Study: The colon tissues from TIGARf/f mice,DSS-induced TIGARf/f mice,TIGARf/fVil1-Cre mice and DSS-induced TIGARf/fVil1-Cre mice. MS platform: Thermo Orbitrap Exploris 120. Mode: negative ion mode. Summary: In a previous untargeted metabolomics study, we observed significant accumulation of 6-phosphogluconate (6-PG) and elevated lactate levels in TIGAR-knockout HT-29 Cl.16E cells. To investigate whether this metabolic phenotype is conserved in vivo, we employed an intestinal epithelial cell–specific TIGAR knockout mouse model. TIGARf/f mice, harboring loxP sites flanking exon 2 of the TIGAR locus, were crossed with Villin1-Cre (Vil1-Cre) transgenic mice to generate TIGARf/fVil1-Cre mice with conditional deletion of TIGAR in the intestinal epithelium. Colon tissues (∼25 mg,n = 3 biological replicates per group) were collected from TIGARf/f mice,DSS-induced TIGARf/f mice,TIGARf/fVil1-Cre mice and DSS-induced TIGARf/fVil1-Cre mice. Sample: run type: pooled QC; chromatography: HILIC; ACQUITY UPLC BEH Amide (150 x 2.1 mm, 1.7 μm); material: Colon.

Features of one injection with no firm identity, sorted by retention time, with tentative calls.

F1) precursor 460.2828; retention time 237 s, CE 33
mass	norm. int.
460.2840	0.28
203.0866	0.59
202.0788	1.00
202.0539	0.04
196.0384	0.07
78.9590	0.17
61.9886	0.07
Probably LPE 18:1, C23H46NO7P, as [M-H-H2O]-. This ion alone may not settle the call.
Annotated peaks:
78.9590 O3P-
196.0384 C5H11NO5P-
460.2840 precursor

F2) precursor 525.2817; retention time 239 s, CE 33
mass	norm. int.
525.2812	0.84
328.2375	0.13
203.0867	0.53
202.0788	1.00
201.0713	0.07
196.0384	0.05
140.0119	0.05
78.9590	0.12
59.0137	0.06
A weak lead: LPE 22:6, C27H44NO7P, [M-H]-. What was isolated is the M+1 isotope of that ion.

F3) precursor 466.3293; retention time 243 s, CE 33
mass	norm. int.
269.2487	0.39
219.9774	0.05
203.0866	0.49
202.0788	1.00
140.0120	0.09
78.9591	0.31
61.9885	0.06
Tentative formulas, best first: C23H49NO6P- (82% of fragment height). If right, neutral C23H50NO6P, [M-H]-. If C23H49NO6P-: fragments: 269.2487 C17H33O2-, 140.0120 C2H7NO4P-, 78.9591 O3P-. The spectrum may be mixed.

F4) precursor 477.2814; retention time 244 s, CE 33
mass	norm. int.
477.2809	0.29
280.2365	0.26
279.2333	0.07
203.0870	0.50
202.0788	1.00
A weak lead: LPE 18:2, C23H44NO7P, [M-H]-. What was isolated is the M+1 isotope of that ion.

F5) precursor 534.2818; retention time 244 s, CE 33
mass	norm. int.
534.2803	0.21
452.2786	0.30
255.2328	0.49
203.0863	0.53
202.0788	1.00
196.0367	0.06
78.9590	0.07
Tentative formulas, best first: C27H40N3O8- (81% of fragment height). If right, neutral C27H41N3O8, [M-H]-. If C27H40N3O8-: main product ions: 255.2328 C16H31O2-, 196.0367 C7H6N3O4-.

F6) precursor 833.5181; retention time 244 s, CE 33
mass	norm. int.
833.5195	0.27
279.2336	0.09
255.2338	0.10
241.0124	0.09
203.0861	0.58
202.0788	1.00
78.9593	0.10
Tentative composition C43H78O13P-. This spectrum alone may not be enough to confirm it.
Annotated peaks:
78.9593 O3P-
241.0124 C6H10O8P-
255.2338 C16H31O2-
279.2336 C18H31O2-
833.5195 precursor

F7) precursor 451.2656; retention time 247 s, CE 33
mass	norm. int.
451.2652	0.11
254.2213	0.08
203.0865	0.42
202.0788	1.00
A weak lead: LPE 16:1, C21H42NO7P, [M-H]-. What was isolated is the M+1 isotope of that ion.

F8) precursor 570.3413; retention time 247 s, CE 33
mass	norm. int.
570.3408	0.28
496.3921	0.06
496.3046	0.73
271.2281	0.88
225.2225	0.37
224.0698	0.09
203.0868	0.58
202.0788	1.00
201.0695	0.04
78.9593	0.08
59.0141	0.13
Tentative composition C26H53NO10P-. This ion alone may not settle the call.
Annotated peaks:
59.0141 C2H3O2-
78.9593 O3P-
224.0698 C7H15NO5P-
225.2225 C15H29O-
271.2281 C16H31O3-
496.3046 C23H47NO8P- loss of C3H6O2
570.3408 precursor

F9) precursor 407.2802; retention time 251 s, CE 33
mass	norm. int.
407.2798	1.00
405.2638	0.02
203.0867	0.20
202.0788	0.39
The ion is C24H39O5-.

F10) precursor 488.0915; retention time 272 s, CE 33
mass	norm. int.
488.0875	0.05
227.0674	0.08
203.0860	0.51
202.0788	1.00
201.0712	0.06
Not annotated.

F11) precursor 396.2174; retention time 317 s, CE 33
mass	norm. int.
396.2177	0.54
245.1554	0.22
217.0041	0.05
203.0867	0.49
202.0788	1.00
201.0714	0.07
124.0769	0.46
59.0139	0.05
Tentative formulas, best first: C24H30NO4- (81% of fragment height). If right, neutral C24H31NO4, [M-H]-. If C24H30NO4-: assigned ions: 245.1554 C16H21O2-, 124.0769 C7H10NO-, 59.0139 C2H3O2-.

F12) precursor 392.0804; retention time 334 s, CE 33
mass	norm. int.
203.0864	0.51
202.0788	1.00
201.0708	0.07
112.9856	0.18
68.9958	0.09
Tentative composition C12H17F3NO10-. This ion alone may not settle the call. Some main peaks are unassigned, so the spectrum may be mixed.

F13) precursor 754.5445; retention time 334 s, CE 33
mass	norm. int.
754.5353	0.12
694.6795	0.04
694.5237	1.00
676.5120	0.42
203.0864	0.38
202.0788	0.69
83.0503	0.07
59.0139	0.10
Precursor loses C2H4O2 to 694.5237. Fragments with one fitting formula: 83.0503 C5H7O-, 59.0139 C2H3O2-.

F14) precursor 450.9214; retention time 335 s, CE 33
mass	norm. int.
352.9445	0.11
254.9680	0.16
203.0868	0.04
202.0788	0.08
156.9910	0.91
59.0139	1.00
Precursor loses H3PO4 to 352.9445. Fragments with one fitting formula: 59.0139 C2H3O2-.

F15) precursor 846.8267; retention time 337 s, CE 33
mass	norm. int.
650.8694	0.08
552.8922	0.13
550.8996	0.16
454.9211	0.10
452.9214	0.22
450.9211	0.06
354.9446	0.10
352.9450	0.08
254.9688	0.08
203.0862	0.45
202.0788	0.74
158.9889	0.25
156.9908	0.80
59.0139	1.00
Likely salt cluster ion: C9H15O27P2Na10-.

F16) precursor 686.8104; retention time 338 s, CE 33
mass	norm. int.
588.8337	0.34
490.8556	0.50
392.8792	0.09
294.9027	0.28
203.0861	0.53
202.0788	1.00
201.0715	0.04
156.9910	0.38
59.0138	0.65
Precursor loses H3PO4 to 588.8337. Fragments with one fitting formula: 59.0138 C2H3O2-.

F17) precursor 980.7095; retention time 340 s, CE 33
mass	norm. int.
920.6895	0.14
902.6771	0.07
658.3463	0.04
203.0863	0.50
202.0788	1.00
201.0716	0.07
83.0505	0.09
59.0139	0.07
Precursor loses C2H4O2 to 920.6895. Fragments with one fitting formula: 83.0505 C5H7O-, 59.0139 C2H3O2-.

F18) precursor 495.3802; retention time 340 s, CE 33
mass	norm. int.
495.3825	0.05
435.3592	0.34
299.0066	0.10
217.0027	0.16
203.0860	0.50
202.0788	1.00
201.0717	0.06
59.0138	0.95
Precursor loses C2H4O2 to 435.3592. Fragments with one fitting formula: 59.0138 C2H3O2-.

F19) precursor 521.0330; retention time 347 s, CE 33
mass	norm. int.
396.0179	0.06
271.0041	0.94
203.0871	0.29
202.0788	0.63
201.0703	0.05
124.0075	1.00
Tentative formulas, best first: C21H17N2O10S2- (91% of fragment height).

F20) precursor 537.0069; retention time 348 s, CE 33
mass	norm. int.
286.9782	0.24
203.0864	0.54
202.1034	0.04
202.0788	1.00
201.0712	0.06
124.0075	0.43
Tentative formulas, best first: C13H18N2O17PS- (83% of fragment height).

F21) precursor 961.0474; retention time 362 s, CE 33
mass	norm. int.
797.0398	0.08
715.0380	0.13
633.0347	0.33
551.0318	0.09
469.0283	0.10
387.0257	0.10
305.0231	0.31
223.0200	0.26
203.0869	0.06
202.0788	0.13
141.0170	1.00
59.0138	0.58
Likely salt cluster ion: C24H36O24Na11-.

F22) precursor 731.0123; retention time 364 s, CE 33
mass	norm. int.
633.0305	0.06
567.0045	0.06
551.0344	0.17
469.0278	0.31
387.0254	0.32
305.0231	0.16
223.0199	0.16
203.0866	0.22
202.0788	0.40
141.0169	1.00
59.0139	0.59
Likely salt cluster ion: C16H27O20PNa7-.

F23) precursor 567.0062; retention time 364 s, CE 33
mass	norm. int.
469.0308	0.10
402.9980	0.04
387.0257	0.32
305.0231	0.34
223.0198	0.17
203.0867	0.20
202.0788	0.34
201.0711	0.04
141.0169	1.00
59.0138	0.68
Likely salt cluster ion: C14H21O14Na5K-.

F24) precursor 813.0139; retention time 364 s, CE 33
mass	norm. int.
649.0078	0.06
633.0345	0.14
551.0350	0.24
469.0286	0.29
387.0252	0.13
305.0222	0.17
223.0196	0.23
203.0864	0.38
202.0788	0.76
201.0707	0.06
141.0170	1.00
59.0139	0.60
Likely salt cluster ion: C20H30O20Na8K-.

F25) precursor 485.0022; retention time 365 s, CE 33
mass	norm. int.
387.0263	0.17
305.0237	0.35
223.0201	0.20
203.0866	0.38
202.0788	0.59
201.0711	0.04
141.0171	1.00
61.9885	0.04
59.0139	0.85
Precursor loses H3PO4 to 387.0263. Fragments with one fitting formula: 59.0139 C2H3O2-.

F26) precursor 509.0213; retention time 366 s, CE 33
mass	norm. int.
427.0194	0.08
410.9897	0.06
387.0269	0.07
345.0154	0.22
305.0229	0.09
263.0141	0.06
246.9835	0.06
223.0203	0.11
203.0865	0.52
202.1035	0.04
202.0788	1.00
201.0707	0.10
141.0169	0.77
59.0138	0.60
Likely copper adduct ion: CuC15H18N4O12-.

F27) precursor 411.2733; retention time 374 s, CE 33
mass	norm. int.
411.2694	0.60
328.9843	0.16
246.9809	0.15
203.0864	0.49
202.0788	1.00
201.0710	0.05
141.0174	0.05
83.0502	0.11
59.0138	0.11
Fragments with one fitting formula: 83.0502 C5H7O-, 59.0138 C2H3O2-. The spectrum may be mixed.

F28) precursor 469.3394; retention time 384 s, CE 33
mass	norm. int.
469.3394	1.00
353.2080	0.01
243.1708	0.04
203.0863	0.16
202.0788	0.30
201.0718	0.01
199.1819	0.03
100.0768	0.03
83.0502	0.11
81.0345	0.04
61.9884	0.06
Fragments with one fitting formula: 100.0768 C5H10NO-, 83.0502 C5H7O-, 81.0345 C5H5O-.

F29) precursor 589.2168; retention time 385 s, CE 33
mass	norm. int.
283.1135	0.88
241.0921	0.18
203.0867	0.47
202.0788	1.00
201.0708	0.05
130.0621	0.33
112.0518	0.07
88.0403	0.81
Fragments with one fitting formula: 112.0518 C4H6N3O-, 88.0403 C3H6NO2-.
